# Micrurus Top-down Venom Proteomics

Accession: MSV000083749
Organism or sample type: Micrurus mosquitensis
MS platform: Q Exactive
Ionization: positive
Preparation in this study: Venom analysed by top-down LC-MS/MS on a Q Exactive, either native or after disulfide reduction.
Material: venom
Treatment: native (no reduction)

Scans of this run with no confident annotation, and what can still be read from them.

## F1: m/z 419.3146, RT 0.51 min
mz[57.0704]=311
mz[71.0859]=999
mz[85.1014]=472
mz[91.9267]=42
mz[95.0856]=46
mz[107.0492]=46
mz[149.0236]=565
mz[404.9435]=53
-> C26H43O4+; most likely C26H42O4 as [M+H]+. No structure assigned. Class: Benzene and substituted derivatives.
Possible structures for C26H42O4 [M+H]+ (probability): Diisononyl phthalate, CC(C)CCCCCCOC(=O)c1ccccc1C(=O)OCCCCCCC(C)C, p=0.30 | Bis(3,5,5-trimethylhexyl) phthalate, CC(CCOC(=O)c1ccccc1C(=O)OCCC(C)CC(C)(C)C)CC(C)(C)C, p=0.08 | Maxacalcitol, C=C1C(=CC=C2CCCC3(C)C2CCC3C(C)OCCC(C)(C)O)CC(O)CC1O, p=0.06 | bis(2,4-dimethylheptyl) benzene-1,2-dicarboxylate, CCCC(C)CC(C)COC(=O)c1ccccc1C(=O)OCC(C)CC(C)CCC, p=0.04 | CC(C)CCCCCCCOC(=O)c1ccccc1C(=O)OCCCCCC(C)C, p=0.03 | other, p=0.49
Peaks: 149.0236 = C8H5O3+ | 107.0492 = C7H7O+ | 95.0856 = C7H11+ | 85.1014 = C6H13+ | 71.0859 = C5H11+ | 57.0704 = C4H9+

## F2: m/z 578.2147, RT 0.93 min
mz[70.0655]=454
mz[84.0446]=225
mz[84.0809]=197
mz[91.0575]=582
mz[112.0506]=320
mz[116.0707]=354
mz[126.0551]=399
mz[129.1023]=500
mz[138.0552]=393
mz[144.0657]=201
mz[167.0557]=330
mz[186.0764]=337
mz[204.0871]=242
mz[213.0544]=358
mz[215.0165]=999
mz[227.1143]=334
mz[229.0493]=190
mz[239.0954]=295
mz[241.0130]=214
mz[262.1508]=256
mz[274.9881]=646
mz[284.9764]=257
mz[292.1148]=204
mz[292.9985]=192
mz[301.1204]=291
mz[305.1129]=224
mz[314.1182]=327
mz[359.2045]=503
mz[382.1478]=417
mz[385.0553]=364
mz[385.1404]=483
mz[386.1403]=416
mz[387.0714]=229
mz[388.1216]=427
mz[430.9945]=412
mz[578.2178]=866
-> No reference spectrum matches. Formula: undetermined. By mass alone: 144.0657 C6H10NO3+, 138.0552 C7H8NO2+, 129.1023 C6H13N2O+, 126.0551 C6H8NO2+, 116.0707 C5H10NO2+, 112.0506 C4H6N3O+, 84.0809 C5H10N+, 84.0446 C4H6NO+, 70.0655 C4H8N+. Commonly read as 84.0809 (lysine or pipecolate immonium), 84.0446 (glutamate or glutamine fragment), 70.0655 (proline immonium), though other structures fit.

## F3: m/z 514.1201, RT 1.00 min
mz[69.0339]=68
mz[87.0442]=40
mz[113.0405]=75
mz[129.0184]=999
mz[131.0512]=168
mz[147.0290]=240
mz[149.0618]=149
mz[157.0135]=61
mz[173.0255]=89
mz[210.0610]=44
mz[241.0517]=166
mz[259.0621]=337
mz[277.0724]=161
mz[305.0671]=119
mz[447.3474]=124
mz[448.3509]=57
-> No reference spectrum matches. Formula: undetermined. By mass alone: 157.0135 C6H5O5+, 147.0290 C5H7O5+, 129.0184 C5H5O4+, 69.0339 C4H5O+.

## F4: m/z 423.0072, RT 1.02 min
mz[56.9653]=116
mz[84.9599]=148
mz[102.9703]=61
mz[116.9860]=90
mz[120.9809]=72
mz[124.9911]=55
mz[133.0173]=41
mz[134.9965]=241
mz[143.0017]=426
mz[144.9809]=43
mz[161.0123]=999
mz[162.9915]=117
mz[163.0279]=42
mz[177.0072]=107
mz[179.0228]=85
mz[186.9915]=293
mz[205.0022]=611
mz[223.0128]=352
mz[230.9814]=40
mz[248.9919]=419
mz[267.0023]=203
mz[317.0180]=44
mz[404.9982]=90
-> Reads as metal adduct ion.

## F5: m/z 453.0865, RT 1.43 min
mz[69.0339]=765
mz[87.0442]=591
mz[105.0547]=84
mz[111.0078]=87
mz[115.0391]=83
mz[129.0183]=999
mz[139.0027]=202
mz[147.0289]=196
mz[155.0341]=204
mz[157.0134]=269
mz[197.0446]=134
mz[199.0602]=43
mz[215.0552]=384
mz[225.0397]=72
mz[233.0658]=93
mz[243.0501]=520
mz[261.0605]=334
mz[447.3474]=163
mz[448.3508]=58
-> C16H21O15+; most likely C16H20O15 as [M+H]+. No structure assigned.
Peaks: 261.0605 = C10H13O8+ | 243.0501 = C10H11O7+ | 233.0658 = C9H13O7+ | 225.0397 = C10H9O6+ | 215.0552 = C9H11O6+ | 199.0602 = C9H11O5+ | 197.0446 = C9H9O5+ | 157.0134 = C6H5O5+ | 155.0341 = C7H7O4+ | 147.0289 = C5H7O5+ | 129.0183 = C5H5O4+ | 115.0391 = C5H7O3+ | 111.0078 = C5H3O3+ | 105.0547 = C4H9O3+ | 87.0442 = C4H7O2+ | 69.0339 = C4H5O+

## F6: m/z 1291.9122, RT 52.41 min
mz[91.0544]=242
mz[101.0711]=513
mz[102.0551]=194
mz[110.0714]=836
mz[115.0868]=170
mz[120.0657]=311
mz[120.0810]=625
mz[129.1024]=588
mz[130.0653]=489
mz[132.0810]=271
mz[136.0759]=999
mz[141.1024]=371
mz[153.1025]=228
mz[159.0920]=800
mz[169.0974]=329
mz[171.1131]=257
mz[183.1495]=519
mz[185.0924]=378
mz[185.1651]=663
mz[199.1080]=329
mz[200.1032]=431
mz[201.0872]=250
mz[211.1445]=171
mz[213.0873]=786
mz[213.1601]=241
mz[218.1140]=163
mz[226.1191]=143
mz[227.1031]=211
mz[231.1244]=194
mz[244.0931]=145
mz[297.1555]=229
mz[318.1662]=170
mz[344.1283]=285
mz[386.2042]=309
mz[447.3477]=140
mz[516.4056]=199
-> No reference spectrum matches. Formula: undetermined. By mass alone: 171.1131 C8H15N2O2+, 169.0974 C8H13N2O2+, 159.0920 C10H11N2+, 153.1025 C8H13N2O+, 141.1024 C7H13N2O+, 136.0759 C8H10NO+, 132.0810 C9H10N+, 130.0653 C9H8N+, 129.1024 C6H13N2O+, 120.0810 C8H10N+, 120.0657 C4H10NO3+, 115.0868 C5H11N2O+, 110.0714 C5H8N3+, 102.0551 C4H8NO2+, 101.0711 C4H9N2O+, 91.0544 C7H7+. Commonly read as 159.0920 (tryptophan immonium), 136.0759 (tyrosine immonium), 130.0653 (indole methylene), though other structures fit.

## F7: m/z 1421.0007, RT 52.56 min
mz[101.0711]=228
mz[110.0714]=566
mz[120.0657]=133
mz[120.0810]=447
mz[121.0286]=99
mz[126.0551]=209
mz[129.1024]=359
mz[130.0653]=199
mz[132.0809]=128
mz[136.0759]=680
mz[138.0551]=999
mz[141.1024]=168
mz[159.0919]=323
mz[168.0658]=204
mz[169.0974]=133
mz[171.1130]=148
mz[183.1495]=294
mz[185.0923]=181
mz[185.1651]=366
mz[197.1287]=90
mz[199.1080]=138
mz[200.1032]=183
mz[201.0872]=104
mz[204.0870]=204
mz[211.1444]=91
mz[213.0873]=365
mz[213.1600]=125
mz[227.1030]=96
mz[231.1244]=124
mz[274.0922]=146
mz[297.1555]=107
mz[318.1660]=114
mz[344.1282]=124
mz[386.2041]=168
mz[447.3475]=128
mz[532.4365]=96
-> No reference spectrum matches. Formula: undetermined. By mass alone: 171.1130 C8H15N2O2+, 169.0974 C8H13N2O2+, 168.0658 C8H10NO3+, 159.0919 C10H11N2+, 141.1024 C7H13N2O+, 138.0551 C7H8NO2+, 136.0759 C8H10NO+, 132.0809 C9H10N+, 130.0653 C9H8N+, 129.1024 C6H13N2O+, 126.0551 C6H8NO2+, 120.0810 C8H10N+, 120.0657 C4H10NO3+, 110.0714 C5H8N3+, 101.0711 C4H9N2O+. Commonly read as 159.0919 (tryptophan immonium), 136.0759 (tyrosine immonium), 130.0653 (indole methylene), though other structures fit.

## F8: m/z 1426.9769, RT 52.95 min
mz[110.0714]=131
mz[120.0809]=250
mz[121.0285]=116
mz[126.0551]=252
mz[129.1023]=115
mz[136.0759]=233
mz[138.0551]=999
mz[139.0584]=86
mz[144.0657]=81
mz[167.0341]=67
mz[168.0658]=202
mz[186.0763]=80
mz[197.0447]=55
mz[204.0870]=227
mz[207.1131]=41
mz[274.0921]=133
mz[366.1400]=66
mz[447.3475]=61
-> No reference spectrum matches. Formula: undetermined. By mass alone: 168.0658 C8H10NO3+, 144.0657 C6H10NO3+, 138.0551 C7H8NO2+, 136.0759 C8H10NO+, 129.1023 C6H13N2O+, 126.0551 C6H8NO2+, 120.0809 C8H10N+, 110.0714 C5H8N3+. Commonly read as 136.0759 (tyrosine immonium), 120.0809 (phenylalanine immonium), though other structures fit.

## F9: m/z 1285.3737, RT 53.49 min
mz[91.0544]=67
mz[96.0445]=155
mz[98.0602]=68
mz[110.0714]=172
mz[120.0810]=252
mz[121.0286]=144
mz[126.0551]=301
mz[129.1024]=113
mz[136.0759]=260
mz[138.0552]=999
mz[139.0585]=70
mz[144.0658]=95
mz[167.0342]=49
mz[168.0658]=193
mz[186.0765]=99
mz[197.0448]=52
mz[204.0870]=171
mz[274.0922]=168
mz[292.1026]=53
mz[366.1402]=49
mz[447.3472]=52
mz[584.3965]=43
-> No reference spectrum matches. Formula: undetermined. By mass alone: 168.0658 C8H10NO3+, 144.0658 C6H10NO3+, 138.0552 C7H8NO2+, 136.0759 C8H10NO+, 129.1024 C6H13N2O+, 126.0551 C6H8NO2+, 120.0810 C8H10N+, 110.0714 C5H8N3+, 98.0602 C5H8NO+, 96.0445 C5H6NO+, 91.0544 C7H7+. Commonly read as 136.0759 (tyrosine immonium), 120.0810 (phenylalanine immonium), 110.0714 (histidine immonium), though other structures fit.
